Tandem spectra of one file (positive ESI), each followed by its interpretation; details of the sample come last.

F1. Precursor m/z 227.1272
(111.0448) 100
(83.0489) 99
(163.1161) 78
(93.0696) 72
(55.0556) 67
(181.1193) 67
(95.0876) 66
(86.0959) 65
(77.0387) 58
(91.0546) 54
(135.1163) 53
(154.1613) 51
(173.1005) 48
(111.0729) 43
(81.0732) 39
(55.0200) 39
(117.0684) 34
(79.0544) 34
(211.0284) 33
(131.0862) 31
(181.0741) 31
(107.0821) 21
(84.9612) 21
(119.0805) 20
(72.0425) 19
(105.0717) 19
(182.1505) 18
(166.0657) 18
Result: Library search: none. No confident formula. Fragments with one fitting formula: 111.0448 C6H7O2+, 93.0696 C7H9+, 91.0546 C7H7+, 86.0959 C5H12N+, 79.0544 C6H7+, 77.0387 C6H5+. Often a marker: 91.0546 (benzyl or tropylium), 86.0959 (leucine or isoleucine immonium); isomers are possible. RT 14.7 min.

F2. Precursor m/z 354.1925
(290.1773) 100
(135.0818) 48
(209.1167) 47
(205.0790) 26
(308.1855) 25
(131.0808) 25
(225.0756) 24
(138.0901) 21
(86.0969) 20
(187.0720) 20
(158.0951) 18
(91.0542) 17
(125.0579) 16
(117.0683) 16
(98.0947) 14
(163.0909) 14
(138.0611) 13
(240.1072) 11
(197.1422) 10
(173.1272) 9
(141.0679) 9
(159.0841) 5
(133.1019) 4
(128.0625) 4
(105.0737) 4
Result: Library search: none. No confident formula. Precursor loses CH2O2 + H2O to 290.1773. Fragments with one fitting formula: 131.0808 C5H11N2O2+, 91.0542 C7H7+, 86.0969 C5H12N+. Often a marker: 91.0542 (benzyl or tropylium), 86.0969 (leucine or isoleucine immonium); isomers are possible. RT 14.8 min.

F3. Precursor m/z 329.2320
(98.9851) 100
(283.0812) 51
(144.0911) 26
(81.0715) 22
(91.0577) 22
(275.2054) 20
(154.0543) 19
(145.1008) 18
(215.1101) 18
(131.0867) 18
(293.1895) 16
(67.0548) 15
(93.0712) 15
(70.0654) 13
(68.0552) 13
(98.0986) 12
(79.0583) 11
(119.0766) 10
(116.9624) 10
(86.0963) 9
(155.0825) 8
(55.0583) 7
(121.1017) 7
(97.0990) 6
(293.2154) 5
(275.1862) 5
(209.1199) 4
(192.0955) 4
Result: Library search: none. No confident formula. Fragments with one fitting formula: 131.0867 C10H11+, 121.1017 C9H13+, 86.0963 C5H12N+, 70.0654 C4H8N+, 67.0548 C5H7+. RT 14.8 min.

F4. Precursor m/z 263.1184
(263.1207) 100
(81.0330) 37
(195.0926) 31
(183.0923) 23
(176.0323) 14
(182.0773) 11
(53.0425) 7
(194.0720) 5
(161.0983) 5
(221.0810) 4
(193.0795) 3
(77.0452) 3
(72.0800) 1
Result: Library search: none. Formula candidates: C17H15N2O+ (score 0.49, explains 53%). RT 14.8 min.

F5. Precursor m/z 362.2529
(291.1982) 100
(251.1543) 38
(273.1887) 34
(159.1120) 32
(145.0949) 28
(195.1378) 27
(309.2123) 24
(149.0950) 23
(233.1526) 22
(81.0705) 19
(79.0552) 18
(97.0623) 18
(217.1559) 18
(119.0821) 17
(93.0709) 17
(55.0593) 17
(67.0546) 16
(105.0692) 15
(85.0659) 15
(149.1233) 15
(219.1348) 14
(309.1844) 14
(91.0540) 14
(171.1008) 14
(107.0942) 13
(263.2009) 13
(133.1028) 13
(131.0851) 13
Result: Tentative composition C18H36NO6+. RT 14.8 min.

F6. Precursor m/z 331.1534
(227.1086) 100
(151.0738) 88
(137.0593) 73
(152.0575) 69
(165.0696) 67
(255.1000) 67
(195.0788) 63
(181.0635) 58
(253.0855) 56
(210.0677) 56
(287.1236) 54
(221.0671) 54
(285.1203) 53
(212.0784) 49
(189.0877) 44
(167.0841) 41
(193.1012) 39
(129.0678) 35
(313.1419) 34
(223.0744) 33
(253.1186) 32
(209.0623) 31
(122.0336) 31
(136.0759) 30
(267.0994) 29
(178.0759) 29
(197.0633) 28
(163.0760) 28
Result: Ion formula C19H23O5+; adduct and structure open. RT 14.8 min.

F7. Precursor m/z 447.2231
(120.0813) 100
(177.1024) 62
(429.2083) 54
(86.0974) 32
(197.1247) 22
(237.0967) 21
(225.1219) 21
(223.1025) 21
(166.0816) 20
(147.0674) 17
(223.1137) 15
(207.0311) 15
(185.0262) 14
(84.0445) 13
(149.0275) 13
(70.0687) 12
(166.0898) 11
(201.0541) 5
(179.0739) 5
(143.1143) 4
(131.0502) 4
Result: Tentative composition C22H31N4O6+. RT 14.8 min.
Fragment ions: 84.0445 C4H6NO+; 86.0974 C5H12N+; 120.0813 C8H10N+; 147.0674 C7H7N4+; 166.0816 C4H12N3O4+; 177.1024 C10H13N2O+; 197.1247 C5H17N4O4+; 201.0541 C12H9O3+

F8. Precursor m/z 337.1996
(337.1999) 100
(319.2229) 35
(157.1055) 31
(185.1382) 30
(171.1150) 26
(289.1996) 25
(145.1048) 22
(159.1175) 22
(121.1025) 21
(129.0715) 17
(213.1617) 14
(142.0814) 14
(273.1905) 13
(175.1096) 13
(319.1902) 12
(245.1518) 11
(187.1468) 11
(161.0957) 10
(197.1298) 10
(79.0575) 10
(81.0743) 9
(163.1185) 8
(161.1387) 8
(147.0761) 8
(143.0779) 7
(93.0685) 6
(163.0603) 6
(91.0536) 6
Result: Tentative composition C19H29O5+. RT 14.8 min.

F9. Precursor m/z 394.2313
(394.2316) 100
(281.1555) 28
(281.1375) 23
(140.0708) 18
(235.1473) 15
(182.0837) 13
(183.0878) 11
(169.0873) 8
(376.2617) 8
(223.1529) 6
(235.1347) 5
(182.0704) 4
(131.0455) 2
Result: Tentative composition C18H33N3NaO5+. This scan alone may not settle the call. RT 14.8 min.
Fragment ions: 131.0455 C4H7N2O3+; 140.0708 C7H10NO2+; 169.0873 C9H13O3+; 182.0837 C12H10N2+•; 235.1347 C14H19O3+; 394.2316 C18H33N3NaO5+ precursor

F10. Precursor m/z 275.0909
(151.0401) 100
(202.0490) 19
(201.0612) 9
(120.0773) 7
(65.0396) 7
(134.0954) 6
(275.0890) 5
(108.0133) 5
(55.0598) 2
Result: Tentative composition C15H15O5+. RT 14.7 min.
Candidates for C15H14O5 [M+H]+, with the chance of each: 2,2`-Dihydroxy-4,4`-dimethoxybenzophenone, COc1ccc(C(=O)c2ccc(OC)cc2O)c(O)c1 (44%); Guaiacol Carbonate, COc1ccccc1OC(=O)Oc1ccccc1OC (4%); (4-methoxyphenyl) 4-hydroxy-3-methoxybenzoate, COc1ccc(OC(=O)c2ccc(O)c(OC)c2)cc1 (3%); other (49%)
Fragment ions: 65.0396 C5H5+; 151.0401 C8H7O3+; 275.0890 C15H15O5+ precursor

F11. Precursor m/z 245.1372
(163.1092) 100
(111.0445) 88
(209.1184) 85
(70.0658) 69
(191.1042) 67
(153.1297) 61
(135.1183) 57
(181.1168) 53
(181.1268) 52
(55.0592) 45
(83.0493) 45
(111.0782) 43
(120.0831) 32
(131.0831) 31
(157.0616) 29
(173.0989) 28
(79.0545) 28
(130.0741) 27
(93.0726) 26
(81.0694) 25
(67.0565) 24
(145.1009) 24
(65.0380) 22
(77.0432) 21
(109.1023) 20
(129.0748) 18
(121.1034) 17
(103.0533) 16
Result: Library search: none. No confident formula. Fragments with one fitting formula: 145.1009 C11H13+, 109.1023 C8H13+, 81.0694 C6H9+, 79.0545 C6H7+, 70.0658 C4H8N+, 65.0380 C5H5+. Often a marker: 70.0658 (proline immonium); isomers are possible. RT 14.7 min.

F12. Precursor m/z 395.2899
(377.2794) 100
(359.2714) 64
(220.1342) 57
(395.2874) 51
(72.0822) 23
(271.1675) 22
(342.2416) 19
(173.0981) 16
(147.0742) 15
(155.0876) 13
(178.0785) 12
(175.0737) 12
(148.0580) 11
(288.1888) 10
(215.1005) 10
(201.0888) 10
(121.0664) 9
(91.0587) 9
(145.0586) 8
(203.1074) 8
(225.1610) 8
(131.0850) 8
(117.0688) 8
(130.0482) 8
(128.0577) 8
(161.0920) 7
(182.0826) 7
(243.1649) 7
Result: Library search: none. Formula candidates: C22H39N2O4+ (score 0.93, explains 51%). The first would be C22H38N2O4 as [M+H]+. Assuming C22H39N2O4+: fragment formulas: 377.2794 C22H37N2O3+, 359.2714 C22H35N2O2+, 342.2416 C22H32NO2+, 271.1675 C13H23N2O4+, 225.1610 C12H21N2O2+, 220.1342 C13H18NO2+, 203.1074 C13H15O2+, 182.0826 C9H12NO3+, 161.0920 C6H13N2O3+, 131.0850 C10H11+. Precursor loses H2O to 377.2794, 2 H2O to 359.2714. RT 14.8 min.

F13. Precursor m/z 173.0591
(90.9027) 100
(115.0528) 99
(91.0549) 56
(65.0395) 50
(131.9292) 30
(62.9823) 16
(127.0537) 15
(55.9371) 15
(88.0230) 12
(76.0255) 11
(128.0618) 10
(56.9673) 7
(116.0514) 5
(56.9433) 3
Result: Tentative composition C11H9O2+. This ion alone may not settle the call. RT 14.8 min.

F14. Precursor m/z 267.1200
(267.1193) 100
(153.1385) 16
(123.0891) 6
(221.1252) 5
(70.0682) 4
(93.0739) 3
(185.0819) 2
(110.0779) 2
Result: Ion formula C12H20NaO5+; adduct and structure open. This ion alone may not settle the call. RT 14.7 min.

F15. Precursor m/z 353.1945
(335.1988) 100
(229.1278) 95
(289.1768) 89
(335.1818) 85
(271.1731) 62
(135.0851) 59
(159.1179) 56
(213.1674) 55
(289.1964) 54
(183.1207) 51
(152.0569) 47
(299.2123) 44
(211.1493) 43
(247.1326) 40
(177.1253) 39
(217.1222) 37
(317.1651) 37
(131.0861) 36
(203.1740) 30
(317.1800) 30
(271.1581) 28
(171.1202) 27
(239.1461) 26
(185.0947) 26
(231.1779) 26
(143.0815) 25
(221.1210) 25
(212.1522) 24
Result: Tentative composition C19H29O6+. Some main peaks are unassigned, so the spectrum may be mixed. RT 14.8 min.

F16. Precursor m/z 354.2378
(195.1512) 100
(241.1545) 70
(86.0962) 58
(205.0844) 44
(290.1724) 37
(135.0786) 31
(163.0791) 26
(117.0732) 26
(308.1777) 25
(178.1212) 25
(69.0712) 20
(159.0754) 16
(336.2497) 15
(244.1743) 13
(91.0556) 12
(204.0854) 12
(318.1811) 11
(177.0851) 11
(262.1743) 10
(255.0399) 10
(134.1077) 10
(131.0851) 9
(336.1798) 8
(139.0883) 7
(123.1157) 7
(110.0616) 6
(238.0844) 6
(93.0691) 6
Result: Likely formula C18H31N3O4 ([M+H]+, ion C18H32N3O4+). RT 14.7 min.

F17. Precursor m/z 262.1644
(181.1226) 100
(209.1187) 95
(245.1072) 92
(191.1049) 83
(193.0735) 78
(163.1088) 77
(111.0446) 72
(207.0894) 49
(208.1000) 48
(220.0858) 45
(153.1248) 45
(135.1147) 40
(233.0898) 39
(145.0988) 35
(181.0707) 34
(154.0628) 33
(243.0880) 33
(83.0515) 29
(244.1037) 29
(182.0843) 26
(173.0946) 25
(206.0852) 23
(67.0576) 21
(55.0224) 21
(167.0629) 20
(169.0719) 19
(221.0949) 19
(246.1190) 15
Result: Ion formula C12H24NO5+; adduct and structure open. This ion alone may not settle the call. RT 14.8 min.

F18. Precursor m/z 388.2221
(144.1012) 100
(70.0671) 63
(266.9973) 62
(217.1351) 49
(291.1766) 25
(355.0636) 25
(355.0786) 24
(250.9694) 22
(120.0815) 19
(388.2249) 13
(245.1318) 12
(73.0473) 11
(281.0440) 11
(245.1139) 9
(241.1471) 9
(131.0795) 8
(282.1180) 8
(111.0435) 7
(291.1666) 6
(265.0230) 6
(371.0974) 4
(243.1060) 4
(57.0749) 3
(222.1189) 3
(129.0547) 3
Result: Likely formula C21H29N3O4 ([M+H]+, ion C21H30N3O4+). Some main peaks are unassigned, so the spectrum may be mixed. RT 14.7 min.

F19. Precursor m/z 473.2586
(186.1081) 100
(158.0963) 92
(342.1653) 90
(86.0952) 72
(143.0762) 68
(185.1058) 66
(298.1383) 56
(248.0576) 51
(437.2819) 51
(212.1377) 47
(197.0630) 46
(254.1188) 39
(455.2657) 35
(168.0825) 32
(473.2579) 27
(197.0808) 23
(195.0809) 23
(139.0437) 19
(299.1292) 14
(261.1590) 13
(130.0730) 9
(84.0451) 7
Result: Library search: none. No confident formula. Precursor loses HCl to 437.2819. Fragments with one fitting formula: 158.0963 C11H12N+, 84.0451 C4H6NO+. RT 14.8 min.

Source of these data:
Source given for the study: vinegar
MS platform: Agilent 5977B,  TripleTOF5600
Material: commercial vinegar
Study: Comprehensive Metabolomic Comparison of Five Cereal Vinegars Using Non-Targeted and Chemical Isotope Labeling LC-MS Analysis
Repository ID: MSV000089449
